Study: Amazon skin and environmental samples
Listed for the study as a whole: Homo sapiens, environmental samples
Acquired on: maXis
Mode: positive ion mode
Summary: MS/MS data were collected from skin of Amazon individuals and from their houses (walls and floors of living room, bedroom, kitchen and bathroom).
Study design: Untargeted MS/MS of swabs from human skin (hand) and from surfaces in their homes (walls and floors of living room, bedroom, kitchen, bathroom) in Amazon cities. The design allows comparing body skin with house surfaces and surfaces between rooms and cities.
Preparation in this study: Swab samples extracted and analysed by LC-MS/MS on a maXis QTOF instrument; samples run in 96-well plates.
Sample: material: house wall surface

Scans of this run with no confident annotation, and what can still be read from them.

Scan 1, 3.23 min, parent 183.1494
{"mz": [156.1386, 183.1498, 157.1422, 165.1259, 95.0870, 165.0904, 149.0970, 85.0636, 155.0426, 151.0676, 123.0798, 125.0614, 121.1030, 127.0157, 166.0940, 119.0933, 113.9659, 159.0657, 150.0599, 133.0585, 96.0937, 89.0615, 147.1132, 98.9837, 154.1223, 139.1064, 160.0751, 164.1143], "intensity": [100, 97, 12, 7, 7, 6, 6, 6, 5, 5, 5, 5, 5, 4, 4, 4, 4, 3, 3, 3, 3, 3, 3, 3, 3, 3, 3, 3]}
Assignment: Ion C10H19N2O+, likely [M+H]+ of C10H18N2O; structure open.
Annotated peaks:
  123.0798: C8H11O+ (C2H8N2 lost)
  156.1386: C9H18NO+ (HCN lost)
  183.1498: precursor

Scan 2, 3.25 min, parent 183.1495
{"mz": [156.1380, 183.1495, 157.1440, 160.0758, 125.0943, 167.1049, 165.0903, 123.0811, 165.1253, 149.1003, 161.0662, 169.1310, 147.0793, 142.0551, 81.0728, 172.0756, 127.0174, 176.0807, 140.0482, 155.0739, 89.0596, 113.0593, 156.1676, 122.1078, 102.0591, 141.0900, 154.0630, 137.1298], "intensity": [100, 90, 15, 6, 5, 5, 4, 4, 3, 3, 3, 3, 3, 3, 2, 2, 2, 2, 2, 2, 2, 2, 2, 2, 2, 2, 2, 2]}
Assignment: Ion C10H19N2O+, likely [M+H]+ of C10H18N2O; structure open. This scan alone may not settle the call.
Annotated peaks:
  156.1380: C9H18NO+ (HCN lost)
  183.1495: precursor

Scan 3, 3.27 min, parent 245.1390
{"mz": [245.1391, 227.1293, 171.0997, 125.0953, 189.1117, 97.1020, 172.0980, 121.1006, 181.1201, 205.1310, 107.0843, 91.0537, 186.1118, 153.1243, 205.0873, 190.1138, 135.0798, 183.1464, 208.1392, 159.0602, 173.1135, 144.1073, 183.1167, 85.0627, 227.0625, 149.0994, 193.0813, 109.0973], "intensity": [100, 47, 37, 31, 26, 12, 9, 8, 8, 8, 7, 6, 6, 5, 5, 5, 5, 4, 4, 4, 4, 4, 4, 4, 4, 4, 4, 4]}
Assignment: Tentative composition C12H21O5+.
Annotated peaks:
  91.0537: C7H7+
  97.1020: C7H13+
  121.1006: C9H13+
  125.0953: C8H13O+
  135.0798: C9H11O+
  189.1117: C9H17O4+ (C3H4O lost)
  227.1293: C12H19O4+ (H2O lost)
  245.1391: precursor

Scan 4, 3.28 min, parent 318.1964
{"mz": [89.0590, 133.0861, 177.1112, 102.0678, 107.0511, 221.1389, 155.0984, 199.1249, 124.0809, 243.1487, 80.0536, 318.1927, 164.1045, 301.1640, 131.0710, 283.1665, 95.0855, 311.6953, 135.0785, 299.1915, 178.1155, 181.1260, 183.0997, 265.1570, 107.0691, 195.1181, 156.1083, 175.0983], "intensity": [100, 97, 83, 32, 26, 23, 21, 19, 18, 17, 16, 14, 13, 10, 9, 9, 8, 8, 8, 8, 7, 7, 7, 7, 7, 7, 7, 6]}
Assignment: Small ions: 95.0855 C7H11+, 89.0590 C4H9O2+.

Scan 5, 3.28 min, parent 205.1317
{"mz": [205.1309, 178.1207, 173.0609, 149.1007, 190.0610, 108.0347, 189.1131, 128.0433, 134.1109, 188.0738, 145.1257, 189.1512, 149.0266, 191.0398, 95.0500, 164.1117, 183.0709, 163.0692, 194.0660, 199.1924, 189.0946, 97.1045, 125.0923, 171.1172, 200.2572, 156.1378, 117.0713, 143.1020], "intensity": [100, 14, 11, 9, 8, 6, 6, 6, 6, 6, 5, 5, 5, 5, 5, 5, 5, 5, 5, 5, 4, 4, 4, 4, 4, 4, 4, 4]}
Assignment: The ion is C10H18N2NaO+. Another ion of the same compound would help confirm this.

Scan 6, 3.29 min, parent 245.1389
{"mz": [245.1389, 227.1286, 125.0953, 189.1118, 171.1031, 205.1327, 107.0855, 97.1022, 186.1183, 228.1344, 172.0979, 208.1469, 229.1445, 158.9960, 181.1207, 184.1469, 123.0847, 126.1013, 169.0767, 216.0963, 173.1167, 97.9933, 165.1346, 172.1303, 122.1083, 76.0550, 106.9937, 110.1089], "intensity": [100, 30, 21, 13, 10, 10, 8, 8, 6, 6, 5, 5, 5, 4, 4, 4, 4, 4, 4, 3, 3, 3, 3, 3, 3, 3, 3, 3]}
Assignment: Tentative composition C12H21O5+.

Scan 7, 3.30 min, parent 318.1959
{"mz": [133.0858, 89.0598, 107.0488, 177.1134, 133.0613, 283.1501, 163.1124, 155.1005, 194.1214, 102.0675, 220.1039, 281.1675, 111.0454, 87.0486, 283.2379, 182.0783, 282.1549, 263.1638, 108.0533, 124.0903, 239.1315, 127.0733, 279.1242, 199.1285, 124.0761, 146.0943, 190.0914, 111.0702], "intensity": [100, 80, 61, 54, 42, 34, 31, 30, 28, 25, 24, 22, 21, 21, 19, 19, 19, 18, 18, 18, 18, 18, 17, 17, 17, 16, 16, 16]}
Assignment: Small ions: 124.0761 C7H10NO+, 89.0598 C4H9O2+.

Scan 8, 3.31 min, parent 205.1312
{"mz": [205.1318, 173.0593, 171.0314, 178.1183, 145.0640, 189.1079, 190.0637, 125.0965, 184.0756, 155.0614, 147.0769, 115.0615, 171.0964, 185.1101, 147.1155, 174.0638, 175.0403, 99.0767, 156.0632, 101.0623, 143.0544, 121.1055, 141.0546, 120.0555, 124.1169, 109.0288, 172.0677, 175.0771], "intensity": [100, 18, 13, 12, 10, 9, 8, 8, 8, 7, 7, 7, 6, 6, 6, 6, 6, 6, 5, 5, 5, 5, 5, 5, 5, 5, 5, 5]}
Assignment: Small ions: 125.0965 C8H13O+.

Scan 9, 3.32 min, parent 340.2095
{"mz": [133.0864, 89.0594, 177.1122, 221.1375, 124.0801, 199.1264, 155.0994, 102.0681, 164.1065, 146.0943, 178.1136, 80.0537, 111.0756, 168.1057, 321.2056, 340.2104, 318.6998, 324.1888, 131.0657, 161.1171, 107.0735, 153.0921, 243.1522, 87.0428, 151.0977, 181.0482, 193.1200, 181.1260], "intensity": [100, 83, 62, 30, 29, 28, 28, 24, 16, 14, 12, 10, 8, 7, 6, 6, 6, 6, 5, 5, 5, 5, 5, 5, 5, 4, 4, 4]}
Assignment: Small ions: 133.0864 C6H13O3+, 89.0594 C4H9O2+.

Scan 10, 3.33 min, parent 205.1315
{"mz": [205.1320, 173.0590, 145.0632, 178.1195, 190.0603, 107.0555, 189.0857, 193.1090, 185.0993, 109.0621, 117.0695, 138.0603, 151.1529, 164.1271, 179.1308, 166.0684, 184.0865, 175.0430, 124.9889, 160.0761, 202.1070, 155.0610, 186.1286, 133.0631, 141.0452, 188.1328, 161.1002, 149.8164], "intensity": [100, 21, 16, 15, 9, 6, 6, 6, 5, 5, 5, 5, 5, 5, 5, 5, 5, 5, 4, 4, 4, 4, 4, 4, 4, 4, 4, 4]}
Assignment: The ion is C10H18N2NaO+. Another ion of the same compound would help confirm this.

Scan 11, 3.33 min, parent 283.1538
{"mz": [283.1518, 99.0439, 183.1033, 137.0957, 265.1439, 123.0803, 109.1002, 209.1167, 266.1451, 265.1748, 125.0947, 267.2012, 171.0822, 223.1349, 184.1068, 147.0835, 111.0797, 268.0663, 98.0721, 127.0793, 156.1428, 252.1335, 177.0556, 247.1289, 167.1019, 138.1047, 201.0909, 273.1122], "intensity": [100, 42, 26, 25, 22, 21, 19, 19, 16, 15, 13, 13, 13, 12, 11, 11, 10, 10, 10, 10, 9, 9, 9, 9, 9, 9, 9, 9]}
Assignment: Losses from the precursor: H2O to 265.1439, C6H10O4 to 137.0957.

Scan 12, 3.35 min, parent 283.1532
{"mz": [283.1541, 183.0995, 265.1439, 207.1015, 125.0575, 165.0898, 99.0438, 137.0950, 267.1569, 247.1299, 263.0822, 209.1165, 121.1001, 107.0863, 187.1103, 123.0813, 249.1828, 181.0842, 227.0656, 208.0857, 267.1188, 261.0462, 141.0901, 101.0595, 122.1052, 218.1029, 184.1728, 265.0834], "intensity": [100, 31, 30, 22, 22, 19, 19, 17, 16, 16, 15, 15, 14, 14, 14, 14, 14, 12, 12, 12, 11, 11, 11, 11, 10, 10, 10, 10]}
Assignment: Tentative composition C15H23O5+. This scan alone may not settle the call.

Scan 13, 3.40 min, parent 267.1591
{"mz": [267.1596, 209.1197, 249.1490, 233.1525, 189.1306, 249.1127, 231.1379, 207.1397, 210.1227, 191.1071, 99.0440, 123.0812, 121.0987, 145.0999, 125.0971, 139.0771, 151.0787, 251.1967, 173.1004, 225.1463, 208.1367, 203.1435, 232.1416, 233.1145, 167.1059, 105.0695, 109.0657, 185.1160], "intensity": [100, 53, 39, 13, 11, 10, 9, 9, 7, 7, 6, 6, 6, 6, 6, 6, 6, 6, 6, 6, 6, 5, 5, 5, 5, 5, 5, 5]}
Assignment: Ion C15H23O4+, likely [M+H]+ of C15H22O4; structure open.

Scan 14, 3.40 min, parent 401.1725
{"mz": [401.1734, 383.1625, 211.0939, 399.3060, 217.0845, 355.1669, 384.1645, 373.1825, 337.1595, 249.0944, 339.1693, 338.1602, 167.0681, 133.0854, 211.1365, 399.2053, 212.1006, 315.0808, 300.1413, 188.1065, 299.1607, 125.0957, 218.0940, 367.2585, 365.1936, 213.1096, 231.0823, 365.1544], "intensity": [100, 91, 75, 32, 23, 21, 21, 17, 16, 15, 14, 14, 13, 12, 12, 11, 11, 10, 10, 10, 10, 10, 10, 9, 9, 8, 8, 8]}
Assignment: Tentative composition C21H25N2O6+.

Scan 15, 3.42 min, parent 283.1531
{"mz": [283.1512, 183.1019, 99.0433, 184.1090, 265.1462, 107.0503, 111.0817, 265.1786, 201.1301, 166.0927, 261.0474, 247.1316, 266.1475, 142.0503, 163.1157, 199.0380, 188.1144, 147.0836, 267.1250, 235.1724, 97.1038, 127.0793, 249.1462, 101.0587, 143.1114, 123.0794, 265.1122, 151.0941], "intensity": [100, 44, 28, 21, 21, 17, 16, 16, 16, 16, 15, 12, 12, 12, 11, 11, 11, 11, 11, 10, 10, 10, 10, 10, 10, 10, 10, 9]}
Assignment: Losses from the precursor: 2 H2O to 247.1316.
